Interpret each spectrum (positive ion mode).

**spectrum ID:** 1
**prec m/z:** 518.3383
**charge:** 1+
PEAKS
85.102 ... 16 "C6H13+"
89.061 ... 100 "C4H9O2+"
97.102 ... 4
133.087 ... 60 "C6H13O3+"
151.097 ... 4 "C6H15O4+"
177.113 ... 13 "C8H17O4+"
239.150 ... 25 "C10H23O6+"
271.264 ... 7 "C17H35O2+"
315.290 ... 4 "C19H39O3+"
421.354 ... 94 "C23H49O6+ (H3NO3S lost)"
Assignment: Likely CCCCCCCCCCCCCOCCOCCOCCOCCOCCOS(=O)(=O)O or a close isomer (C23H48O9S, [M+NH4]+). Estimated probability 0.70. RT 9.0 min.
Possible structures for C23H48O9S [M+NH4]+ (probability): CCCCCCCCCCCCCOCCOCCOCCOCCOCCOS(=O)(=O)O, p=0.70; not listed, p=0.30

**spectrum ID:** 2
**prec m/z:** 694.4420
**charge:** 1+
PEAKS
85.102 ... 19 "C6H13+"
87.045 ... 7 "C4H7O2+"
89.061 ... 100 "C4H9O2+"
117.092 ... 7 "C6H13O2+"
133.087 ... 59 "C6H13O3+"
177.113 ... 21 "C8H17O4+"
271.264 ... 8 "C17H35O2+"
415.254 ... 9
597.460 ... 27 "C31H65O10+ (H3NO3S lost)"
614.487 ... 20
Assignment: Tentatively CCCCCCCCCCCCCOCCOCCOCCOCCOCCOCCOCCOCCOCCOS(=O)(=O)O or a related isomer (C31H64O13S, [M+NH4]+). Estimated probability 0.50. RT 9.1 min.
Possible structures for C31H64O13S [M+NH4]+ (probability): CCCCCCCCCCCCCOCCOCCOCCOCCOCCOCCOCCOCCOCCOS(=O)(=O)O, p=0.35; not listed, p=0.65

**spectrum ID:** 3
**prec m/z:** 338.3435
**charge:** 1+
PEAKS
81.071 ... 21 "C6H9+"
83.086 ... 40 "C6H11+"
95.086 ... 27 "C7H11+"
97.102 ... 39 "C7H13+"
109.102 ... 16 "C8H13+"
111.118 ... 19 "C8H15+"
135.117 ... 20 "C10H15+"
303.306 ... 26 "C22H39+ (H2O + NH3 lost)"
321.316 ... 28 "C22H41O+ (NH3 lost)"
338.345 ... 100 "C22H44NO+ (precursor)"
Assignment: C22H44NO+; most likely C22H43NO as [M+H]+. No structure assigned. Estimated probability 0.98. RT 9.1 min.

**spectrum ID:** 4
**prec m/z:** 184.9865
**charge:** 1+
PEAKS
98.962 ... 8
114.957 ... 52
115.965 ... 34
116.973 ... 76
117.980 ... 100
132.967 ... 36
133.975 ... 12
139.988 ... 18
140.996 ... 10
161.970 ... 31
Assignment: Reads as inorganic or metal-containing ion. Estimated probability 0.80. RT 9.0 min.

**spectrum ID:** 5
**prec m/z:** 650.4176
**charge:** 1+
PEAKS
85.102 ... 18 "C6H13+"
89.061 ... 100 "C4H9O2+"
117.092 ... 7 "C6H13O2+"
133.087 ... 57 "C6H13O3+"
177.113 ... 20 "C8H17O4+"
271.264 ... 10 "C17H35O2+"
315.290 ... 7 "C19H39O3+"
371.229 ... 9 "C16H35O9+"
553.433 ... 37 "C29H61O9+ (H3NO3S lost)"
570.459 ... 20
Assignment: Tentatively CCCCCCCCCCCCCOCCOCCOCCOCCOCCOCCOCCOCCOS(=O)(=O)O or a related isomer (C29H60O12S, [M+NH4]+). Class: Organic sulfuric acids and derivatives. Estimated probability 0.51. RT 9.3 min.
Possible structures for C29H60O12S [M+NH4]+ (probability): CCCCCCCCCCCCCOCCOCCOCCOCCOCCOCCOCCOCCOS(=O)(=O)O, p=0.40; not listed, p=0.60

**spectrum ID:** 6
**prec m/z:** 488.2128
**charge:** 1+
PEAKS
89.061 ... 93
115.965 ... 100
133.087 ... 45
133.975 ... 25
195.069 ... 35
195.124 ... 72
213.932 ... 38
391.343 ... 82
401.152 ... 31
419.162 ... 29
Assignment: Low-mass fragments fit 133.087 C6H13O3+, 89.061 C4H9O2+. Possible markers: 133.087 (polyethylene glycol unit), 89.061 (polyethylene glycol unit). RT 9.3 min.

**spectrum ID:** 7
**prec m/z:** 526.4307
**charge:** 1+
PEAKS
81.071 ... 8 "C6H9+"
83.086 ... 9 "C6H11+"
85.102 ... 17 "C6H13+"
89.061 ... 100
95.086 ... 12 "C7H11+"
109.102 ... 8 "C8H13+"
133.087 ... 55
177.113 ... 15
327.201 ... 8
509.406 ... 14 "C27H57O8+ (NH3 lost)"
Assignment: C27H60NO8+; most likely C27H56O8 as [M+NH4]+. No structure assigned. Estimated probability 0.89. RT 8.9 min.
Possible structures for C27H56O8 [M+NH4]+ (probability): CCCCCCCCCCCCCOCCOCCOCCOCCOCCOCCOCCO, p=0.19; CCCCCCCCCCCC(C)OCCOCCOCCOCCOCCOCCOCCO (in silico), p=0.10; not listed, p=0.71

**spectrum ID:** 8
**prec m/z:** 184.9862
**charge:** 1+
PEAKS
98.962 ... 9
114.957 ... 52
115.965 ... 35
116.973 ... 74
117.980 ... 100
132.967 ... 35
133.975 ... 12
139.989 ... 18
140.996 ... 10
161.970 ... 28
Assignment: Reads as inorganic or metal-containing ion. Estimated probability 0.80. RT 9.3 min.

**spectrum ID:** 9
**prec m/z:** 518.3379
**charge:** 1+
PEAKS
85.102 ... 17 "C6H13+"
89.061 ... 100 "C4H9O2+"
97.102 ... 4 "C7H13+"
133.087 ... 59 "C6H13O3+"
151.097 ... 4 "C6H15O4+"
177.113 ... 13 "C8H17O4+"
195.123 ... 3
239.150 ... 25 "C10H23O6+"
271.264 ... 7 "C17H35O2+"
421.354 ... 86 "C23H49O6+ (H3NO3S lost)"
Assignment: Likely CCCCCCCCCCCCCOCCOCCOCCOCCOCCOS(=O)(=O)O or a close isomer (C23H48O9S, [M+NH4]+). Class: Organic sulfuric acids and derivatives. Estimated probability 0.70. RT 8.9 min.
Possible structures for C23H48O9S [M+NH4]+ (probability): CCCCCCCCCCCCCOCCOCCOCCOCCOCCOS(=O)(=O)O, p=0.70; not listed, p=0.30

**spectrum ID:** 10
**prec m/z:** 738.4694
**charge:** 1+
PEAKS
85.102 ... 19 "C6H13+"
87.045 ... 7 "C4H7O2+"
89.061 ... 100 "C4H9O2+"
117.092 ... 9 "C6H13O2+"
133.087 ... 58 "C6H13O3+"
177.113 ... 19 "C8H17O4+"
271.265 ... 8 "C17H35O2+"
315.291 ... 6 "C19H39O3+"
641.486 ... 23 "C33H69O11+ (H3NO3S lost)"
658.513 ... 26
Assignment: Tentatively CCCCCCCCCCCCCOCCOCCOCCOCCOCCOCCOCCOCCOCCOCCOS(=O)(=O)O or a related isomer (C33H68O14S, [M+NH4]+). Estimated probability 0.51. RT 9.3 min.
Possible structures for C33H68O14S [M+NH4]+ (probability): CCCCCCCCCCCCCOCCOCCOCCOCCOCCOCCOCCOCCOCCOCCOS(=O)(=O)O, p=0.34; not listed, p=0.66

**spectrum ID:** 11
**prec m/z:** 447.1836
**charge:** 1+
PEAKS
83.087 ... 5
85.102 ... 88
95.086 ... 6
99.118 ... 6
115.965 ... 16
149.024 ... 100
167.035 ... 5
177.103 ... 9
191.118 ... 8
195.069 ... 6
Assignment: Low-mass fragments fit 99.118 C7H15+, 95.086 C7H11+, 85.102 C6H13+, 83.087 C6H11+. RT 9.0 min.

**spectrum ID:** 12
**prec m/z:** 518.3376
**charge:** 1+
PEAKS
85.102 ... 16 "C6H13+"
89.061 ... 100 "C4H9O2+"
97.102 ... 4 "C7H13+"
133.087 ... 61 "C6H13O3+"
151.097 ... 5 "C6H15O4+"
177.113 ... 13 "C8H17O4+"
239.150 ... 28 "C10H23O6+"
271.264 ... 7 "C17H35O2+"
315.291 ... 4
421.354 ... 97 "C23H49O6+ (H3NO3S lost)"
Assignment: Likely CCCCCCCCCCCCCOCCOCCOCCOCCOCCOS(=O)(=O)O or a close isomer (C23H48O9S, [M+NH4]+). Class: Organic sulfuric acids and derivatives. Estimated probability 0.70. RT 8.8 min.
Possible structures for C23H48O9S [M+NH4]+ (probability): CCCCCCCCCCCCCOCCOCCOCCOCCOCCOS(=O)(=O)O, p=0.70; not listed, p=0.30

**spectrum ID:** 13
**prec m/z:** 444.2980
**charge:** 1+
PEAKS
83.086 ... 2
85.102 ... 13 "C6H13+"
89.061 ... 79 "C4H9O2+"
107.071 ... 5 "C4H11O3+"
133.087 ... 23 "C6H13O3+"
139.113 ... 2
151.097 ... 100 "C6H15O4+"
203.129 ... 10 "C10H19O4+"
285.280 ... 2
347.317 ... 46
Assignment: Ion formula probably C23H42NO7+. This spectrum alone may not be enough to confirm it. Estimated probability 0.57. RT 9.2 min.

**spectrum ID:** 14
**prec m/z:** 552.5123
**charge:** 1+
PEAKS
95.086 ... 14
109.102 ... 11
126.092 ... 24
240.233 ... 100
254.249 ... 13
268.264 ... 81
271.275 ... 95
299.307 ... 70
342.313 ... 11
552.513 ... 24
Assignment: Candidate ion formulas, none certain: C33H66N3O3+ (score 0.10, explains 100%). Low-mass fragments fit 126.092 C7H12NO+, 109.102 C8H13+, 95.086 C7H11+. RT 9.1 min.

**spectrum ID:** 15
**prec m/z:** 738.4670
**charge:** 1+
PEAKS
85.102 ... 16 "C6H13+"
87.045 ... 9 "C4H7O2+"
89.061 ... 100 "C4H9O2+"
117.092 ... 9 "C6H13O2+"
133.087 ... 54 "C6H13O3+"
177.113 ... 23 "C8H17O4+"
271.263 ... 9
459.281 ... 6 "C20H43O11+"
641.486 ... 24 "C33H69O11+ (H3NO3S lost)"
658.513 ... 28
Assignment: Tentatively CCCCCCCCCCCCCOCCOCCOCCOCCOCCOCCOCCOCCOCCOCCOS(=O)(=O)O or a related isomer (C33H68O14S, [M+NH4]+). Estimated probability 0.50. RT 9.2 min.
Possible structures for C33H68O14S [M+NH4]+ (probability): CCCCCCCCCCCCCOCCOCCOCCOCCOCCOCCOCCOCCOCCOCCOS(=O)(=O)O, p=0.34; not listed, p=0.66

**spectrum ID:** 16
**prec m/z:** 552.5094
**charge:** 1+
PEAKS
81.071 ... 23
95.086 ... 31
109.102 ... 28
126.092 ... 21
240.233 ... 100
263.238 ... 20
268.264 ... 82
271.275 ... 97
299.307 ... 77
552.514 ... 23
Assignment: Low-mass fragments fit 126.092 C7H12NO+, 109.102 C8H13+, 95.086 C7H11+, 81.071 C6H9+. RT 9.1 min.

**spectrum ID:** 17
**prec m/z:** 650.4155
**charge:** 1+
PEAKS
85.102 ... 17 "C6H13+"
89.061 ... 100 "C4H9O2+"
97.102 ... 7 "C7H13+"
117.092 ... 6 "C6H13O2+"
133.087 ... 60 "C6H13O3+"
177.113 ... 17 "C8H17O4+"
271.263 ... 9
371.229 ... 12 "C16H35O9+"
553.433 ... 38 "C29H61O9+ (H3NO3S lost)"
570.460 ... 19
Assignment: Tentatively CCCCCCCCCCCCCOCCOCCOCCOCCOCCOCCOCCOCCOS(=O)(=O)O or a related isomer (C29H60O12S, [M+NH4]+). Class: Organic sulfuric acids and derivatives. Estimated probability 0.51. RT 9.0 min.
Possible structures for C29H60O12S [M+NH4]+ (probability): CCCCCCCCCCCCCOCCOCCOCCOCCOCCOCCOCCOCCOS(=O)(=O)O, p=0.40; not listed, p=0.60

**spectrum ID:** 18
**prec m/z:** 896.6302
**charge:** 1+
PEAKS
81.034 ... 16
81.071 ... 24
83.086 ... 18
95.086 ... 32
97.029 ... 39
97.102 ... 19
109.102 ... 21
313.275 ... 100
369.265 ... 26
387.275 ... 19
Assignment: Low-mass fragments fit 109.102 C8H13+, 97.102 C7H13+, 97.029 C5H5O2+, 95.086 C7H11+, 83.086 C6H11+, 81.071 C6H9+, 81.034 C5H5O+. RT 8.9 min.

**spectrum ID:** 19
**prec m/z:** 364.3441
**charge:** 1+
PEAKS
85.102 ... 19 "C6H13+"
87.045 ... 3
89.061 ... 100
107.071 ... 8 "C4H11O3+"
133.087 ... 27
151.097 ... 80 "C6H15O4+"
224.239 ... 3
266.250 ... 5 "C17H32NO+ (C3H14O3 lost)"
284.261 ... 3
347.319 ... 15 "C20H43O4+ (NH3 lost)"
Assignment: Tentatively 2-[2-(2-tetradecoxyethoxy)ethoxy]ethanol, CCCCCCCCCCCCCCOCCOCCOCCO or a related isomer (C20H42O4, [M+NH4]+). Class: Organooxygen compounds. Estimated probability 0.53. RT 9.2 min.
Possible structures for C20H42O4 [M+NH4]+ (probability): 2-[2-(2-tetradecoxyethoxy)ethoxy]ethanol, CCCCCCCCCCCCCCOCCOCCOCCO, p=0.44; not listed, p=0.56

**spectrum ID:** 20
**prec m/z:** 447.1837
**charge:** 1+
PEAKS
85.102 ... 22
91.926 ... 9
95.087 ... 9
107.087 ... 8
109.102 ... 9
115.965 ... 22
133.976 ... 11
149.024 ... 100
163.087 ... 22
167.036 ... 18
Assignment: Low-mass fragments fit 107.087 C8H11+, 95.087 C7H11+, 85.102 C6H13+. RT 9.1 min.

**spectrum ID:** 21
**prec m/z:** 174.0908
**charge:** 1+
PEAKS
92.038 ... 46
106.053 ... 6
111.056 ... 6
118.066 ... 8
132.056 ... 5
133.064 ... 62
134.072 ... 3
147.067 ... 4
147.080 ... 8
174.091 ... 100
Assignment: Neutral losses: HCN to 147.080. Low-mass fragments fit 147.067 C7H7N4+, 132.056 C7H6N3+, 118.066 C8H8N+. RT 9.0 min.

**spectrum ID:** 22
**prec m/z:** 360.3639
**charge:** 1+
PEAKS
91.055 ... 37 "C7H7+"
177.089 ... 1
268.301 ... 24 "C18H38N+ (C7H8 lost)"
360.364 ... 100 "C25H46N+ (precursor)"
Assignment: Tentatively Cetalkonium, CCCCCCCCCCCCCCCC[N+](C)(C)Cc1ccccc1 or a related isomer (C25H46N, [M]+). Estimated probability 0.63. RT 9.1 min.
Possible structures for C25H46N [M]+ (probability): Cetalkonium, CCCCCCCCCCCCCCCC[N+](C)(C)Cc1ccccc1, p=0.63; benzyl(trihexyl)azanium, CCCCCC[N+](CCCCCC)(CCCCCC)Cc1ccccc1, p=0.04; not listed, p=0.33

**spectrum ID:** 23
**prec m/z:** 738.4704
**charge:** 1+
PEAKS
85.102 ... 17 "C6H13+"
87.045 ... 10 "C4H7O2+"
89.061 ... 100 "C4H9O2+"
109.102 ... 8 "C8H13+"
117.092 ... 10 "C6H13O2+"
133.087 ... 56 "C6H13O3+"
177.113 ... 22 "C8H17O4+"
271.264 ... 10 "C17H35O2+"
641.486 ... 19 "C33H69O11+ (H3NO3S lost)"
658.514 ... 23
Assignment: Tentatively CCCCCCCCCCCCCOCCOCCOCCOCCOCCOCCOCCOCCOCCOCCOS(=O)(=O)O or a related isomer (C33H68O14S, [M+NH4]+). Estimated probability 0.50. RT 9.2 min.
Possible structures for C33H68O14S [M+NH4]+ (probability): CCCCCCCCCCCCCOCCOCCOCCOCCOCCOCCOCCOCCOCCOCCOS(=O)(=O)O, p=0.34; not listed, p=0.66

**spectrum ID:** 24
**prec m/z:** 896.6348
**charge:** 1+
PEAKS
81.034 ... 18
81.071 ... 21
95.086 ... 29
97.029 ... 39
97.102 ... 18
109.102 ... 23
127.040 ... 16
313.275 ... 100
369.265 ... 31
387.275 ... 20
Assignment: Low-mass fragments fit 127.040 C6H7O3+, 109.102 C8H13+, 97.102 C7H13+, 97.029 C5H5O2+, 95.086 C7H11+, 81.071 C6H9+, 81.034 C5H5O+. RT 8.9 min.

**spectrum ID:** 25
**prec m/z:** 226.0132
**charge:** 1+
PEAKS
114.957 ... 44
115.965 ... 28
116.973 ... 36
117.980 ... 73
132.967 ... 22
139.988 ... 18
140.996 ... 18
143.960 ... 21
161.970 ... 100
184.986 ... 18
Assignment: Reads as inorganic or metal-containing ion. Estimated probability 0.80. RT 9.0 min.

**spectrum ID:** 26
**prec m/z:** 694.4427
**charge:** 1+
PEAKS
85.102 ... 16 "C6H13+"
87.045 ... 6 "C4H7O2+"
89.061 ... 100 "C4H9O2+"
117.092 ... 7 "C6H13O2+"
133.087 ... 54 "C6H13O3+"
177.113 ... 20 "C8H17O4+"
271.264 ... 9 "C17H35O2+"
315.290 ... 7
597.459 ... 24 "C31H65O10+ (H3NO3S lost)"
614.487 ... 20
Assignment: Tentatively CCCCCCCCCCCCCOCCOCCOCCOCCOCCOCCOCCOCCOCCOS(=O)(=O)O or a related isomer (C31H64O13S, [M+NH4]+). Estimated probability 0.51. RT 9.2 min.
Possible structures for C31H64O13S [M+NH4]+ (probability): CCCCCCCCCCCCCOCCOCCOCCOCCOCCOCCOCCOCCOCCOS(=O)(=O)O, p=0.35; not listed, p=0.65

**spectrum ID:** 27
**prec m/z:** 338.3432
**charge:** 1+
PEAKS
81.071 ... 35 "C6H9+"
83.086 ... 59 "C6H11+"
95.086 ... 39 "C7H11+"
97.102 ... 56 "C7H13+"
109.102 ... 26 "C8H13+"
111.118 ... 28 "C8H15+"
135.117 ... 31 "C10H15+"
303.306 ... 35 "C22H39+ (H2O + NH3 lost)"
321.316 ... 42 "C22H41O+ (NH3 lost)"
338.343 ... 100 "C22H44NO+ (precursor)"
Assignment: C22H44NO+; most likely C22H43NO as [M+H]+. No structure assigned. Class: Fatty Acyls. Estimated probability 0.98. RT 8.9 min.

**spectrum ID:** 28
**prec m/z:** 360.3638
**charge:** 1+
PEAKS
91.055 ... 37 "C7H7+"
110.061 ... 2
268.301 ... 25 "C18H38N+ (C7H8 lost)"
360.364 ... 100 "C25H46N+ (precursor)"
Assignment: Tentatively Cetalkonium, CCCCCCCCCCCCCCCC[N+](C)(C)Cc1ccccc1 or a related isomer (C25H46N, [M]+). Estimated probability 0.61. RT 8.9 min.
Possible structures for C25H46N [M]+ (probability): Cetalkonium, CCCCCCCCCCCCCCCC[N+](C)(C)Cc1ccccc1, p=0.61; benzyl(trihexyl)azanium, CCCCCC[N+](CCCCCC)(CCCCCC)Cc1ccccc1, p=0.04; not listed, p=0.35

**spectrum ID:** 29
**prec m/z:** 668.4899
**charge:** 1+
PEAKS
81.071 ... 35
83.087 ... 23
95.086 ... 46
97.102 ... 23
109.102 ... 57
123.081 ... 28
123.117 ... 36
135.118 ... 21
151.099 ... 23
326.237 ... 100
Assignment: Low-mass fragments fit 151.099 C7H11N4+, 135.118 C10H15+, 123.117 C9H15+, 123.081 C8H11O+, 109.102 C8H13+, 95.086 C7H11+, 81.071 C6H9+. RT 8.7 min.

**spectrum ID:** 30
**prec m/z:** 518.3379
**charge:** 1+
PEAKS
85.102 ... 17 "C6H13+"
89.061 ... 100 "C4H9O2+"
133.087 ... 60 "C6H13O3+"
149.024 ... 13 "C8H5O3+"
151.097 ... 4 "C6H15O4+"
177.113 ... 14 "C8H17O4+"
239.150 ... 28 "C10H23O6+"
271.264 ... 8 "C17H35O2+"
315.290 ... 4 "C19H39O3+"
421.354 ... 96 "C23H49O6+ (H3NO3S lost)"
Assignment: Likely CCCCCCCCCCCCCOCCOCCOCCOCCOCCOS(=O)(=O)O or a close isomer (C23H48O9S, [M+NH4]+). Estimated probability 0.70. RT 9.3 min.
Possible structures for C23H48O9S [M+NH4]+ (probability): CCCCCCCCCCCCCOCCOCCOCCOCCOCCOS(=O)(=O)O, p=0.70; not listed, p=0.30

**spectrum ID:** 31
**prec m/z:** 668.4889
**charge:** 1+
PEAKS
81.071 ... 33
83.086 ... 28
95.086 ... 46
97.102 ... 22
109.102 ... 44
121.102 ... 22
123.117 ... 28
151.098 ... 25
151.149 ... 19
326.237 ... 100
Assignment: Low-mass fragments fit 151.149 C11H19+, 151.098 C7H11N4+, 123.117 C9H15+, 121.102 C9H13+, 109.102 C8H13+, 97.102 C7H13+, 95.086 C7H11+, 83.086 C6H11+, 81.071 C6H9+. RT 8.9 min.

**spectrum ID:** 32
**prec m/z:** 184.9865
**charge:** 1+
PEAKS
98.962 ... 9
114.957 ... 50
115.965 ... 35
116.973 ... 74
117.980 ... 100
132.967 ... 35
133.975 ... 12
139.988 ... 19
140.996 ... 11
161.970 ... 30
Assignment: Reads as inorganic or metal-containing ion. Estimated probability 0.80. RT 8.8 min.

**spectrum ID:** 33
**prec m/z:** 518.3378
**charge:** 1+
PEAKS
85.102 ... 17 "C6H13+"
89.061 ... 96 "C4H9O2+"
97.102 ... 4 "C7H13+"
133.087 ... 60 "C6H13O3+"
151.097 ... 5 "C6H15O4+"
177.113 ... 13 "C8H17O4+"
239.150 ... 27 "C10H23O6+"
271.264 ... 8 "C17H35O2+"
315.291 ... 4
421.354 ... 100 "C23H49O6+ (H3NO3S lost)"
Assignment: Likely CCCCCCCCCCCCCOCCOCCOCCOCCOCCOS(=O)(=O)O or a close isomer (C23H48O9S, [M+NH4]+). Estimated probability 0.70. RT 9.1 min.
Possible structures for C23H48O9S [M+NH4]+ (probability): CCCCCCCCCCCCCOCCOCCOCCOCCOCCOS(=O)(=O)O, p=0.70; not listed, p=0.30

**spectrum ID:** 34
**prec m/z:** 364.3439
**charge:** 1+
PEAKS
83.086 ... 2
85.102 ... 15 "C6H13+"
87.045 ... 1
89.061 ... 100
97.102 ... 2
107.071 ... 6 "C4H11O3+"
133.087 ... 27
151.097 ... 75 "C6H15O4+"
266.248 ... 1
347.317 ... 17 "C20H43O4+ (NH3 lost)"
Assignment: Tentatively 2-[2-(2-tetradecoxyethoxy)ethoxy]ethanol, CCCCCCCCCCCCCCOCCOCCOCCO or a related isomer (C20H42O4, [M+NH4]+). Estimated probability 0.53. RT 9.3 min.
Possible structures for C20H42O4 [M+NH4]+ (probability): 2-[2-(2-tetradecoxyethoxy)ethoxy]ethanol, CCCCCCCCCCCCCCOCCOCCOCCO, p=0.44; not listed, p=0.56

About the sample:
Organisms in the study include: Epicoccum, Bacillus
Mass spectrometer: Q Exactive
Preparation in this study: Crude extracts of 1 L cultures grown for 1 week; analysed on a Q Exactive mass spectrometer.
Study design: Crude extracts of fungal and bacterial strains isolated from citrus trees under high citrus greening (HLB) pressure were profiled by LC-MS. All strains inhibited Liberibacter crescens in vitro. The design has no replicated comparison groups.
Material: crude extract of culture
Time: 1 week
Project: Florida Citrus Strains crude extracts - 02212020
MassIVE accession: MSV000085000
